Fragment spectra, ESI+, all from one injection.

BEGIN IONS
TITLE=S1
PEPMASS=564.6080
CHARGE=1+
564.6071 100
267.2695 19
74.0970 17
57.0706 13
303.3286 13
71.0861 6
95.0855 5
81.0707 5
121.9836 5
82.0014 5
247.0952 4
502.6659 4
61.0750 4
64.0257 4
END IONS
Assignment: By mass alone: 95.0855 C7H11+, 74.0970 C4H12N+, 71.0861 C5H11+. Eluted at 738 s.

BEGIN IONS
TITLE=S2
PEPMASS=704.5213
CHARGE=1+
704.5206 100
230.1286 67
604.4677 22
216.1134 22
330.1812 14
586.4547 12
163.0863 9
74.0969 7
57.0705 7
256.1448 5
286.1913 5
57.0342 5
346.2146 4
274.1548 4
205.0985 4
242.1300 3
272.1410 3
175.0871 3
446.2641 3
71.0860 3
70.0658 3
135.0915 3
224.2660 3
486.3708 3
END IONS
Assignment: By mass alone: 74.0969 C4H12N+, 57.0705 C4H9+. Eluted at 740 s.

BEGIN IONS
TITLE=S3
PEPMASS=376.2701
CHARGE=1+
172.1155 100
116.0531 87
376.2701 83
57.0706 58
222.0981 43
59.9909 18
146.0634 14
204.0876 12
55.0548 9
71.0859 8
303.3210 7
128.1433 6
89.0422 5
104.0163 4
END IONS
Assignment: By mass alone: 128.1433 C8H18N+, 71.0859 C5H11+, 55.0548 C4H7+. Eluted at 757 s.

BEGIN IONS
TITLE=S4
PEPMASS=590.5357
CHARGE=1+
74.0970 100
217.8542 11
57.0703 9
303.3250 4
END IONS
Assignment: By mass alone: 74.0970 C4H12N+, 57.0703 C4H9+. Candidate ion formulas, none certain: C34H72NO6+ (score 0.63, explains 63%). Eluted at 742 s.

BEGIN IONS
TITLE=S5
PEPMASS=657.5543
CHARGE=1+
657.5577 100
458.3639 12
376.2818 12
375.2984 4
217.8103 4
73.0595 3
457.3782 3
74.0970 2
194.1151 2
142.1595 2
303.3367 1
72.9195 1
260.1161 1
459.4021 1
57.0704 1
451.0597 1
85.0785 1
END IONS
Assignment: By mass alone: 142.1595 C9H20N+, 74.0970 C4H12N+, 57.0704 C4H9+. Eluted at 756 s.

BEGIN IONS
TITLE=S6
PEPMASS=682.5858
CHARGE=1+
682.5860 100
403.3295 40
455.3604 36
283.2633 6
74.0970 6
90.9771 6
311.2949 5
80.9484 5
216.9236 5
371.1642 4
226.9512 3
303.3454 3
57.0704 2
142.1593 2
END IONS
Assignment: By mass alone: 74.0970 C4H12N+, 57.0704 C4H9+. Eluted at 758 s.

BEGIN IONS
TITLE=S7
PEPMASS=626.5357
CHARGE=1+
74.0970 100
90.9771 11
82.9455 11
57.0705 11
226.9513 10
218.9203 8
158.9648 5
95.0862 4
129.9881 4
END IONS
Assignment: Candidate ion formulas, none certain: C37H72NO6+ (score 0.70, explains 41%). If C37H72NO6+: main product ions: 95.0862 C7H11+, 57.0705 C4H9+. Eluted at 780 s.

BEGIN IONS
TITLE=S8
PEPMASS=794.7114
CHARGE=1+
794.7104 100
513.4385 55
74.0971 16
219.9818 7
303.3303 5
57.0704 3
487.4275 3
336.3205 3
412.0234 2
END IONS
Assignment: By mass alone: 74.0971 C4H12N+, 57.0704 C4H9+. Eluted at 738 s.

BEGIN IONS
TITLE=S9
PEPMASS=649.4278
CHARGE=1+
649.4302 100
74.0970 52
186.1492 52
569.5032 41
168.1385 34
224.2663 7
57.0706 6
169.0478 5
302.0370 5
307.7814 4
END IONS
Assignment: By mass alone: 168.1385 C10H18NO+, 74.0970 C4H12N+. Eluted at 776 s.

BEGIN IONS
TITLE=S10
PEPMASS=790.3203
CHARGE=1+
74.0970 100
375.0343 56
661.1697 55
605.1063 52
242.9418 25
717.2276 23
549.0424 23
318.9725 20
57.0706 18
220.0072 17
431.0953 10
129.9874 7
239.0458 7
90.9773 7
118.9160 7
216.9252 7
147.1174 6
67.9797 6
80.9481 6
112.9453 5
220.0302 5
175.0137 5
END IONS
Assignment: By mass alone: 147.1174 C11H15+, 74.0970 C4H12N+. Eluted at 783 s.

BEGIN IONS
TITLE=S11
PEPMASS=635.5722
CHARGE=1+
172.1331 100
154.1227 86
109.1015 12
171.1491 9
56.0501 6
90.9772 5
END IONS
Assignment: By mass alone: 154.1227 C9H16NO+, 109.1015 C8H13+. Eluted at 756 s.

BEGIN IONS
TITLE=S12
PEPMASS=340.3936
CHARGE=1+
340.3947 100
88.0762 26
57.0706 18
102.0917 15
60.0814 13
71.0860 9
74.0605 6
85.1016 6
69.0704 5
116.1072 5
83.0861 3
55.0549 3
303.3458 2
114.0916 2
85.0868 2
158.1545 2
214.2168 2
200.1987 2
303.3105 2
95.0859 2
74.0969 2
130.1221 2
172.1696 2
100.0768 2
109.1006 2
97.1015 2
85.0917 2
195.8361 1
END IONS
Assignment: By mass alone: 116.1072 C6H14NO+, 114.0916 C6H12NO+, 102.0917 C5H12NO+, 97.1015 C7H13+, 95.0859 C7H11+, 88.0762 C4H10NO+, 85.1016 C6H13+, 83.0861 C6H11+, 74.0969 C4H12N+, 74.0605 C3H8NO+, 71.0860 C5H11+, 69.0704 C5H9+, 60.0814 C3H10N+. Eluted at 749 s.

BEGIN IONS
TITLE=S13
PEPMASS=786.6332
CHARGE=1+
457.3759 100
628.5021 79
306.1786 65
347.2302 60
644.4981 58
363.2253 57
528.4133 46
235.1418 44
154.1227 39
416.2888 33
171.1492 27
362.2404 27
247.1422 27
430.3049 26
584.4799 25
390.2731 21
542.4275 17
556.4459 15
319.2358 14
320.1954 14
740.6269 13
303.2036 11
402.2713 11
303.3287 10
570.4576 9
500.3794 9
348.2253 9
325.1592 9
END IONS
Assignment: By mass alone: 171.1492 C9H19N2O+, 154.1227 C9H16NO+. Eluted at 780 s.

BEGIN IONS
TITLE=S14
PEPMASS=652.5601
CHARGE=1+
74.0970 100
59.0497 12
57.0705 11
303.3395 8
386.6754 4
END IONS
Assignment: By mass alone: 74.0970 C4H12N+, 59.0497 C3H7O+, 57.0705 C4H9+. Eluted at 743 s.

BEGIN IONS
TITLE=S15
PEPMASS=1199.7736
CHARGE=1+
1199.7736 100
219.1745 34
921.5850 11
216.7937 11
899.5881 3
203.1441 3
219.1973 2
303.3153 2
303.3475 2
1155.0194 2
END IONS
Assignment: Likely Antioxidant 1010, CC(C)(C)c1cc(CCC(=O)OCC(COC(=O)CCc2cc(C(C)(C)C)c(O)c(C(C)(C)C)c2)(COC(=O)CCc2cc(C(C)(C)C)c(O)c(C(C)(C)C)c2)COC(=O)CCc2cc(C(C)(C)C)c(O)c(C(C)(C)C)c2)cc(C(C)(C)C)c1O (C73H108O12, [M+Na]+). Eluted at 770 s.
Peak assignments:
m/z 203.1441 C14H19O+
m/z 219.1745 C15H23O+ (*Cc1cc(C(C)(C)C)c(O)c(C(C)(C)C)c1)
m/z 921.5850 C56H82NaO9+
m/z 1199.7736 C73H108NaO12+ (precursor)
Structure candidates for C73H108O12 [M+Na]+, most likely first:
Antioxidant 1010, CC(C)(C)c1cc(CCC(=O)OCC(COC(=O)CCc2cc(C(C)(C)C)c(O)c(C(C)(C)C)c2)(COC(=O)CCc2cc(C(C)(C)C)c(O)c(C(C)(C)C)c2)COC(=O)CCc2cc(C(C)(C)C)c(O)c(C(C)(C)C)c2)cc(C(C)(C)C)c1O, p=88%
none of these, p=12%

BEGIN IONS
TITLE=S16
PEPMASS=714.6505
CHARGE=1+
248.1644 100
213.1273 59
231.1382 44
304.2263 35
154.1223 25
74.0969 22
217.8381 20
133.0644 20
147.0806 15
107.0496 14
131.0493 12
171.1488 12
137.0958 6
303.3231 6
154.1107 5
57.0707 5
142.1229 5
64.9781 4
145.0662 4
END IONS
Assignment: By mass alone: 147.0806 C10H11O+, 107.0496 C7H7O+, 74.0969 C4H12N+. Eluted at 748 s.

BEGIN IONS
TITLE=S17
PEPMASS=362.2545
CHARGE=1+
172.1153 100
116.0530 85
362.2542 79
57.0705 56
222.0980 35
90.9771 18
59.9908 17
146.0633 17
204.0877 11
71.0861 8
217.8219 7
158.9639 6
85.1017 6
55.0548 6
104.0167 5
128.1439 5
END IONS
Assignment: By mass alone: 85.1017 C6H13+, 71.0861 C5H11+, 55.0548 C4H7+. Eluted at 734 s.

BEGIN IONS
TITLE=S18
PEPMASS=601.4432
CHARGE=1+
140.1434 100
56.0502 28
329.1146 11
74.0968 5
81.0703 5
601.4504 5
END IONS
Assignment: By mass alone: 140.1434 C9H18N+, 74.0968 C4H12N+. Eluted at 773 s.

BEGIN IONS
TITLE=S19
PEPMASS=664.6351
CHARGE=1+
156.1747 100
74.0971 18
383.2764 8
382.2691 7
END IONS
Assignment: By mass alone: 156.1747 C10H22N+, 74.0971 C4H12N+. Candidate ion formulas, none certain: C41H82N3O3+ (score 0.24, explains 59%). Eluted at 745 s.

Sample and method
Source given for the study: environmental samples
Instrument: Q Exactive HF
Preparation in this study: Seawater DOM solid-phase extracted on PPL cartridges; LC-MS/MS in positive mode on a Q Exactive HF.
Material: seawater dissolved organic matter
Setting: incubation experiment E3
Extract: PPL solid-phase extraction
Method: LC-MS/MS positive mode, Q Exactive HF
Study: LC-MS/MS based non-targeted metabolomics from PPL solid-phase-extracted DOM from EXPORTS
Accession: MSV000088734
